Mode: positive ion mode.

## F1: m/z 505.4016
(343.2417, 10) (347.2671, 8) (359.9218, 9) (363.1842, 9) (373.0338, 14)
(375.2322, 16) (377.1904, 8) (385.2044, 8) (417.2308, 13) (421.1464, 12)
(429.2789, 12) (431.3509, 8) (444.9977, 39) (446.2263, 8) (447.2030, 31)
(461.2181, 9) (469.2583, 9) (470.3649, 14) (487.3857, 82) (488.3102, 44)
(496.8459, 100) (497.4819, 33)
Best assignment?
Best ion formula, uncertain: C30H53N2O4+. This scan alone may not settle the call. Eluted at 1179 s.

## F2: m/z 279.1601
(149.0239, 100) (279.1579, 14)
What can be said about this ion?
C16H23O4+; most likely C16H22O4 as [M+H]+. No structure assigned. Eluted at 1180 s.
Possible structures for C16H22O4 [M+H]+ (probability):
Dibutyl phthalate, CCCCOC(=O)c1ccccc1C(=O)OCCCC, p=0.30
Diisobutyl phthalate, CC(C)COC(=O)c1ccccc1C(=O)OCC(C)C, p=0.04
other, p=0.66
Fragment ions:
m/z 149.0239 C8H5O3+
m/z 279.1579 precursor

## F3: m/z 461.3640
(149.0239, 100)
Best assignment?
C29H49O4+; most likely C29H48O4 as [M+H]+. No structure assigned. Likely class: Benzene and substituted derivatives. Eluted at 1182 s.
Possible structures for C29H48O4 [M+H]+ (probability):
1-O-decyl 2-O-undecyl benzene-1,2-dicarboxylate, CCCCCCCCCCCOC(=O)c1ccccc1C(=O)OCCCCCCCCCC, p=0.16
2-henicosoxycarbonylbenzoic acid, CCCCCCCCCCCCCCCCCCCCCOC(=O)c1ccccc1C(=O)O, p=0.10
2-O-heptan-2-yl 1-O-tetradecyl benzene-1,2-dicarboxylate, CCCCCCCCCCCCCCOC(=O)c1ccccc1C(=O)OC(C)CCCCC, p=0.03
other, p=0.71
Fragment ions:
m/z 149.0239 C8H5O3+

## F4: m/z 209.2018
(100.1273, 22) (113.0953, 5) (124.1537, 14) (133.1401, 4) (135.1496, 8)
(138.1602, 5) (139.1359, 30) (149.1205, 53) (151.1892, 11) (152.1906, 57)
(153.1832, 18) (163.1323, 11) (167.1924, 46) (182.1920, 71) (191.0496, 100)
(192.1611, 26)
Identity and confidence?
The ion is C13H25N2+. This scan alone may not settle the call. Eluted at 1186 s.

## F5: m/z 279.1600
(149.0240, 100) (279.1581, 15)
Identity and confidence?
C16H23O4+; most likely C16H22O4 as [M+H]+. No structure assigned. Likely class: Benzene and substituted derivatives. Eluted at 1188 s.
Possible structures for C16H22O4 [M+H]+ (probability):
Dibutyl phthalate, CCCCOC(=O)c1ccccc1C(=O)OCCCC, p=0.30
Diisobutyl phthalate, CC(C)COC(=O)c1ccccc1C(=O)OCC(C)C, p=0.08
MEHP, CCCCC(CC)COC(=O)c1ccccc1C(=O)O, p=0.05
Octyl hydrogen phthalate, CCCCCCCCOC(=O)c1ccccc1C(=O)O, p=0.05
other, p=0.52
Fragment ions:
m/z 149.0240 C8H5O3+
m/z 279.1581 precursor

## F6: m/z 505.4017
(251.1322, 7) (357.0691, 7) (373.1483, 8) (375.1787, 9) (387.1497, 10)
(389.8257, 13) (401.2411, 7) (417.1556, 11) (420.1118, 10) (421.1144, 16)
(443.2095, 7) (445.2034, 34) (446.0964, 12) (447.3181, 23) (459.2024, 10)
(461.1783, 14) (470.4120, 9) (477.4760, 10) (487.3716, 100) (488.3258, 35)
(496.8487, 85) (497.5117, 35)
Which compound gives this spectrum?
Best ion formula, uncertain: C30H53N2O4+. This scan alone may not settle the call. Eluted at 1189 s.

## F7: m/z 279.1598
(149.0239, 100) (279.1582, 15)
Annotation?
C16H23O4+; most likely C16H22O4 as [M+H]+. No structure assigned. Eluted at 1197 s.
Possible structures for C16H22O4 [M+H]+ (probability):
Diisobutyl phthalate, CC(C)COC(=O)c1ccccc1C(=O)OCC(C)C, p=0.15
Octyl hydrogen phthalate, CCCCCCCCOC(=O)c1ccccc1C(=O)O, p=0.06
Dibutyl phthalate, CCCCOC(=O)c1ccccc1C(=O)OCCCC, p=0.06
other, p=0.73
Fragment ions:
m/z 149.0239 C8H5O3+
m/z 279.1582 precursor

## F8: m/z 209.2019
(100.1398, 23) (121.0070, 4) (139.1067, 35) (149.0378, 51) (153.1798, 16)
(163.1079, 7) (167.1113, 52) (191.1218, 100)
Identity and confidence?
The ion is C13H25N2+. This scan alone may not settle the call. Eluted at 1200 s.

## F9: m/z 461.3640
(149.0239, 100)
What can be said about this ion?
C29H49O4+; most likely C29H48O4 as [M+H]+. No structure assigned. Likely class: Benzene and substituted derivatives. Eluted at 1200 s.
Possible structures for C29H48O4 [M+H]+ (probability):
1-O-decyl 2-O-undecyl benzene-1,2-dicarboxylate, CCCCCCCCCCCOC(=O)c1ccccc1C(=O)OCCCCCCCCCC, p=0.23
2-henicosoxycarbonylbenzoic acid, CCCCCCCCCCCCCCCCCCCCCOC(=O)c1ccccc1C(=O)O, p=0.11
other, p=0.66
Fragment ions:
m/z 149.0239 C8H5O3+

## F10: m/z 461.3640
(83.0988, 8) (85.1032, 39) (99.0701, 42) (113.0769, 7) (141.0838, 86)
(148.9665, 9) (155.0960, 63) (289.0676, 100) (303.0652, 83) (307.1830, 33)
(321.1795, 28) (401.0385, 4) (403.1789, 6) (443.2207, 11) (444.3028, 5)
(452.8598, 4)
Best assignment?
The ion is C29H49O4+. This scan alone may not settle the call. Some main peaks are unassigned, so the spectrum may be mixed. Eluted at 1201 s.

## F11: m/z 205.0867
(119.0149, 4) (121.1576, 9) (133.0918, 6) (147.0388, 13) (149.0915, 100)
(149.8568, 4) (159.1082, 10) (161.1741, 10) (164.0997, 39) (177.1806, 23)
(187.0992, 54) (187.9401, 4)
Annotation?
Best ion formula, uncertain: C12H13O3+. This scan alone may not settle the call. Some main peaks are unassigned, so the spectrum may be mixed. Eluted at 1204 s.

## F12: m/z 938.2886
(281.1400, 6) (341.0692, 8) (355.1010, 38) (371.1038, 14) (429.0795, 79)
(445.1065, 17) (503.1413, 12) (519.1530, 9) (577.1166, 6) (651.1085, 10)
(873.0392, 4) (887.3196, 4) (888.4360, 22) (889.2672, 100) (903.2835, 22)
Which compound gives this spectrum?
Reads as siloxane background ion. This scan alone may not settle the call. Eluted at 1210 s.

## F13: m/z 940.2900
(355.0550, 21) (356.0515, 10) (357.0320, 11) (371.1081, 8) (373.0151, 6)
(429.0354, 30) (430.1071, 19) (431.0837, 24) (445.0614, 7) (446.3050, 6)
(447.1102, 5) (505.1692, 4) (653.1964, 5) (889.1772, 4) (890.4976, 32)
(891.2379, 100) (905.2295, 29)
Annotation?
Reads as siloxane background ion. This scan alone may not settle the call. Eluted at 1210 s.

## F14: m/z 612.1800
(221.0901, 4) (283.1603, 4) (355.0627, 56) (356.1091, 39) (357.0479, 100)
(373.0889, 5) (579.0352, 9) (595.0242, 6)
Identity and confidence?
Reads as siloxane background ion. This scan alone may not settle the call. Eluted at 1214 s.

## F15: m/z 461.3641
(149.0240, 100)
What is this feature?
C29H49O4+; most likely C29H48O4 as [M+H]+. No structure assigned. Eluted at 1229 s.
Possible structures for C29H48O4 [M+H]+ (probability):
1-O-decyl 2-O-undecyl benzene-1,2-dicarboxylate, CCCCCCCCCCCOC(=O)c1ccccc1C(=O)OCCCCCCCCCC, p=0.23
2-henicosoxycarbonylbenzoic acid, CCCCCCCCCCCCCCCCCCCCCOC(=O)c1ccccc1C(=O)O, p=0.11
other, p=0.66
Fragment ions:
m/z 149.0240 C8H5O3+

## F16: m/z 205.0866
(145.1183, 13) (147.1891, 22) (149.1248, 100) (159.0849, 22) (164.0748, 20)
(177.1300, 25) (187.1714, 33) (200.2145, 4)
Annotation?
The ion is C12H13O3+. This scan alone may not settle the call. Some main peaks are unassigned, so the spectrum may be mixed. Eluted at 1234 s.

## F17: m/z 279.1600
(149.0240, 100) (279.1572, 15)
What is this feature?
Likely Dibutyl phthalate, CCCCOC(=O)c1ccccc1C(=O)OCCCC or a close isomer (C16H22O4, [M+H]+). Likely class: Benzene and substituted derivatives. Eluted at 1237 s.
Possible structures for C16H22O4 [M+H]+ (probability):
Dibutyl phthalate, CCCCOC(=O)c1ccccc1C(=O)OCCCC, p=0.77
Diisobutyl phthalate, CC(C)COC(=O)c1ccccc1C(=O)OCC(C)C, p=0.06
MEHP, CCCCC(CC)COC(=O)c1ccccc1C(=O)O, p=0.04
Octyl hydrogen phthalate, CCCCCCCCOC(=O)c1ccccc1C(=O)O, p=0.04
other, p=0.09
Fragment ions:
m/z 149.0240 C8H5O3+
m/z 279.1572 precursor

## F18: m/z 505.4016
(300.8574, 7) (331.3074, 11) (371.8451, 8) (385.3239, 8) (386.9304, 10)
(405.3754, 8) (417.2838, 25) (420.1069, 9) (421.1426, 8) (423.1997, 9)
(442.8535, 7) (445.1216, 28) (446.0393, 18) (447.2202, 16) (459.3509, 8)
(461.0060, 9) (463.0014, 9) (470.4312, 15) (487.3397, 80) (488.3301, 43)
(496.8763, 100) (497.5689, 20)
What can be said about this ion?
Best ion formula, uncertain: C30H53N2O4+. This scan alone may not settle the call. Eluted at 1238 s.

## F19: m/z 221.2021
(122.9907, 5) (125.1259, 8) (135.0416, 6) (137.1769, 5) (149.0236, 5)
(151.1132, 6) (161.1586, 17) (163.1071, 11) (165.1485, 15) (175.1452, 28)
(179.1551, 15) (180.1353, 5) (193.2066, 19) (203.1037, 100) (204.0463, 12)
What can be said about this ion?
Mass differences fit CO to 193.2066, C3H6 to 179.1551. Eluted at 1242 s.

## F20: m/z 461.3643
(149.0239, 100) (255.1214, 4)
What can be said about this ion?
C29H49O4+; most likely C29H48O4 as [M+H]+. No structure assigned. Eluted at 1242 s.
Possible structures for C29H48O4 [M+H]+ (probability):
1-O-decyl 2-O-undecyl benzene-1,2-dicarboxylate, CCCCCCCCCCCOC(=O)c1ccccc1C(=O)OCCCCCCCCCC, p=0.23
2-henicosoxycarbonylbenzoic acid, CCCCCCCCCCCCCCCCCCCCCOC(=O)c1ccccc1C(=O)O, p=0.11
other, p=0.66
Fragment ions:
m/z 149.0239 C8H5O3+

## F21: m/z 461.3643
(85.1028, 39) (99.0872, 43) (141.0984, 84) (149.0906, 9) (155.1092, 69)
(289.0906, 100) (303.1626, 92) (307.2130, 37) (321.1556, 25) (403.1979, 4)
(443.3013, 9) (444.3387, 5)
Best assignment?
The ion is C29H49O4+. This scan alone may not settle the call. Some main peaks are unassigned, so the spectrum may be mixed. Eluted at 1243 s.

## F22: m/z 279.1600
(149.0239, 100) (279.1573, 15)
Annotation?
C16H23O4+; most likely C16H22O4 as [M+H]+. No structure assigned. This scan alone may not settle the call. Eluted at 1245 s.
Possible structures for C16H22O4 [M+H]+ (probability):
Diisobutyl phthalate, CC(C)COC(=O)c1ccccc1C(=O)OCC(C)C, p=0.27
Dibutyl phthalate, CCCCOC(=O)c1ccccc1C(=O)OCCCC, p=0.05
Octyl hydrogen phthalate, CCCCCCCCOC(=O)c1ccccc1C(=O)O, p=0.05
other, p=0.63
Fragment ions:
m/z 149.0239 C8H5O3+
m/z 279.1573 precursor

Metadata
Acquired on: LTQ Velos ETD
Run type: blank
Method: lipidomics LC-MS/MS positive mode
Project: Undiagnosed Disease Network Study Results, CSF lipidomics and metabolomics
